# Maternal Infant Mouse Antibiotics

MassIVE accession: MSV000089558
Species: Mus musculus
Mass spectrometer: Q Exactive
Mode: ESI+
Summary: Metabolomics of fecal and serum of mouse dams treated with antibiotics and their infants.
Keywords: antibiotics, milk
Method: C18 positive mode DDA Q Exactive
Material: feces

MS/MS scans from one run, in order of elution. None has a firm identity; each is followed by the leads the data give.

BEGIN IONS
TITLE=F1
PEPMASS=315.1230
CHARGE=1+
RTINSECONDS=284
88.0758 10
105.0337 14 C7H5O+ benzoyl
106.0865 5
149.0600 100 C9H9O2+ (piece *CCOC(=O)c1ccccc1)
150.0632 9
255.2318 4
END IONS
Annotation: Likely Diethylene glycol dibenzoate, O=C(OCCOCCOC(=O)c1ccccc1)c1ccccc1 (C18H18O5, [M+H]+).
Structure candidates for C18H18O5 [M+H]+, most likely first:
Diethylene glycol dibenzoate, O=C(OCCOCCOC(=O)c1ccccc1)c1ccccc1, p=83%
not listed, p=17%

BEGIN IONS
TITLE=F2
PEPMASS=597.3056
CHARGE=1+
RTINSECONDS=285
67.0547 19 C5H7+
69.0703 16 C5H9+
81.0702 31 C6H9+
83.0857 8 C6H11+
91.8909 9
95.0856 31 C7H11+
109.1013 23 C8H13+
135.1169 9 C10H15+
146.0603 32
162.0552 10
174.0551 18
192.0656 41
337.2743 100 C21H37O3+
338.2782 16
END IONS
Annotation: A weak lead: LPI 18:2, C27H49O12P, [M+H]+. A better scan would help confirm this.

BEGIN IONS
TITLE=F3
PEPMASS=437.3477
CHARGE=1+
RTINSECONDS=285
70.0655 37 C4H8N+
81.0701 28 C6H9+
95.0857 29 C7H11+
107.0857 25 C8H11+
109.1014 30 C8H13+
116.0708 29 C5H10NO2+
121.1013 19 C9H13+
149.0964 100 C10H13O+
151.0757 20 C9H11O2+
158.0927 51 C6H12N3O2+
175.1192 21 C6H15N4O2+
189.1275 84 C13H17O+
285.2429 22 C17H33O3+
437.3490 78 precursor
END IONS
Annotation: A weak lead: FA 18:2 amide of arginine, C24H44N4O3, [M+H]+.
